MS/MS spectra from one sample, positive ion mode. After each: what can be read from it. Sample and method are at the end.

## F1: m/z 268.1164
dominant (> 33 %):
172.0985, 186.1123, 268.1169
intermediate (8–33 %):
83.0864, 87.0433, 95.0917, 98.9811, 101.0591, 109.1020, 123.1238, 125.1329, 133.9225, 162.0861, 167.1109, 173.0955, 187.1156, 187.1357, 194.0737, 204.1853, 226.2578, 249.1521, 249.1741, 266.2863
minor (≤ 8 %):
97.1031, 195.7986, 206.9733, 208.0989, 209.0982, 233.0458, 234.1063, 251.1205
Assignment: Fragments with one fitting formula: 109.1020 C8H13+, 87.0433 C4H7O2+, 83.0864 C6H11+. Formula candidates: C13H18NO5+ 0.12. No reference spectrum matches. Retention time: 522 s.

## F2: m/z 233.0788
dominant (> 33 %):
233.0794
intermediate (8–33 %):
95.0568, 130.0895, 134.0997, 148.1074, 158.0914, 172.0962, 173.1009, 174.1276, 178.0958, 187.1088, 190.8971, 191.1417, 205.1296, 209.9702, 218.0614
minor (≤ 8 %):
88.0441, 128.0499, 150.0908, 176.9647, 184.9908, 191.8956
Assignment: Fragments with one fitting formula: 128.0499 C9H6N+. Formula: undetermined. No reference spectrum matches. Retention time: 523 s.

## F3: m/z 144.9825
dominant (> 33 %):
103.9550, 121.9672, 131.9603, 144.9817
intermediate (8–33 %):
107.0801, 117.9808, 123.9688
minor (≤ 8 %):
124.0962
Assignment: Likely inorganic or metal-containing ion. Retention time: 528 s.

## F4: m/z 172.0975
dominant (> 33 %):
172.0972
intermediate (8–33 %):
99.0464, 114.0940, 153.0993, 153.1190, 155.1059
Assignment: Ion formula probably C8H14NO3+. A better scan would help confirm this. Retention time: 531 s.

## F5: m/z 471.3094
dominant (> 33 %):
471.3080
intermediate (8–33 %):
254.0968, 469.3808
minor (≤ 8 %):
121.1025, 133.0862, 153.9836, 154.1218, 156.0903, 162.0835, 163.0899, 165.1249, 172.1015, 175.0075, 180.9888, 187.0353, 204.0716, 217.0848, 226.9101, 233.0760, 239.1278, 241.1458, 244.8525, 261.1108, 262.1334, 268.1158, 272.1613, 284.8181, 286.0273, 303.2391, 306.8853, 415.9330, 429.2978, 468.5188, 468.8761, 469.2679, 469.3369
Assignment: Mass differences fit C2H2O to 429.2978. Fragments with one fitting formula: 121.1025 C9H13+. Formula: undetermined. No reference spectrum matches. Retention time: 532 s.

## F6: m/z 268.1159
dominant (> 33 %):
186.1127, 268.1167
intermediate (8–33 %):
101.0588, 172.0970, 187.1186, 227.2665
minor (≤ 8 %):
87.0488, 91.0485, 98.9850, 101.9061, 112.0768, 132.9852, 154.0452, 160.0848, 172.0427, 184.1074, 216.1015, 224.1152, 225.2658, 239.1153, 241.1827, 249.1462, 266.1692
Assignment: Ion C11H19NNaO5+, likely [M+Na]+ of C11H19NO5; structure open. Likely class: Carboxylic acids and derivatives. A better scan would help confirm this. Retention time: 536 s.
Possible structures for C11H19NO5 [M+Na]+ (probability): CCC(=O)OCCN(CCOC(C)=O)C(C)=O (in silico): 0.09; 2-[formyl(2-propanoyloxyethyl)amino]ethyl propanoate, CCC(=O)OCCN(C=O)CCOC(=O)CC: 0.08; not listed: 0.83

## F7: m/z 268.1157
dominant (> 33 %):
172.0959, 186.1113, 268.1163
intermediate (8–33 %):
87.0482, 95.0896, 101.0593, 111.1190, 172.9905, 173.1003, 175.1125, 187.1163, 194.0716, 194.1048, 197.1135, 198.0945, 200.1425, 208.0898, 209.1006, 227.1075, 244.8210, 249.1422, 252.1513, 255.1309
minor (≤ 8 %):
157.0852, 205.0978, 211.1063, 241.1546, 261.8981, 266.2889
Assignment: Ion formula C11H19NNaO5+; adduct and structure open. A better scan would help confirm this. Retention time: 537 s.

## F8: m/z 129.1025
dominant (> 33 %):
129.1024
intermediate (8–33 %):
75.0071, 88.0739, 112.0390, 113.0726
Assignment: Ion formula probably C6H13N2O+. Retention time: 540 s.

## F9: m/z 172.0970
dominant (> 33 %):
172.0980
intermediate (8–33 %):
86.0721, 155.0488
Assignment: Ion formula probably C8H14NO3+. A better scan would help confirm this. Retention time: 543 s.

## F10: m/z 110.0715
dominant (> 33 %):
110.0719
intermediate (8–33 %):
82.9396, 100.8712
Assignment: Ion formula probably C5H8N3+. A better scan would help confirm this. Retention time: 546 s.

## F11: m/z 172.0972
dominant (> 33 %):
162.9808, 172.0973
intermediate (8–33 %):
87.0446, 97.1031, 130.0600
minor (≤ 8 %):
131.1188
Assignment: Ion formula probably C8H14NO3+. Retention time: 547 s.

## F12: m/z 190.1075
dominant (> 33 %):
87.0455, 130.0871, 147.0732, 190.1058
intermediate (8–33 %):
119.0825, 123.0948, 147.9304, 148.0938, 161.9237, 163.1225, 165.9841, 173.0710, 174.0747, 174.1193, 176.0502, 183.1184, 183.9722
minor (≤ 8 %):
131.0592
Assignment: Mass differences fit C2H4O2 to 130.0871. Main product ions: 174.0747 C7H12NO4+, 130.0871 C6H12NO2+, 87.0455 C4H7O2+. Ion formula probably C8H16NO4+. Retention time: 551 s.

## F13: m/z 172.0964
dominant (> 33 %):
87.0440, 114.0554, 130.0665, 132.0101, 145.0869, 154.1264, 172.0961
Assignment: Ion C8H14NO3+, likely [M+H]+ of C8H13NO3; structure open. A better scan would help confirm this. Retention time: 552 s.

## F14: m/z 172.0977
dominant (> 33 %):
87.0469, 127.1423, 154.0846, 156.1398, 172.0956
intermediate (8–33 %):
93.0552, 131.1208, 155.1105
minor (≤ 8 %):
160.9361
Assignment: Ion formula probably C8H14NO3+. A better scan would help confirm this. Retention time: 556 s.

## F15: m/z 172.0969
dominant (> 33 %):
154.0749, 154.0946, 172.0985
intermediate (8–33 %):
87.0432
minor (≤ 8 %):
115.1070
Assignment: Ion formula probably C8H14NO3+. A better scan would help confirm this. Retention time: 559 s.

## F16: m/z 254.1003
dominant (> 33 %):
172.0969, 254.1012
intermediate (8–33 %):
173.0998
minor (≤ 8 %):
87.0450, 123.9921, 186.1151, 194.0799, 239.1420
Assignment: Tentatively 2-[acetyl(2-acetyloxyethyl)amino]ethyl acetate, CC(=O)OCCN(CCOC(C)=O)C(C)=O (C10H17NO5, [M+Na]+). Likely class: Carboxylic acids and derivatives. A better scan would help confirm this. Retention time: 561 s.
Possible structures for C10H17NO5 [M+Na]+ (probability): 2-[acetyl(2-acetyloxyethyl)amino]ethyl acetate, CC(=O)OCCN(CCOC(C)=O)C(C)=O: 0.53; not listed: 0.47

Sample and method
Sample origin: Homo sapiens
Mass spectrometer: maXis (Bruker Daltonics maXis series)
Preparation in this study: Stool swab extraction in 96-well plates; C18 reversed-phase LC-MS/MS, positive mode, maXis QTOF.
Sample metadata: material: human stool
Title: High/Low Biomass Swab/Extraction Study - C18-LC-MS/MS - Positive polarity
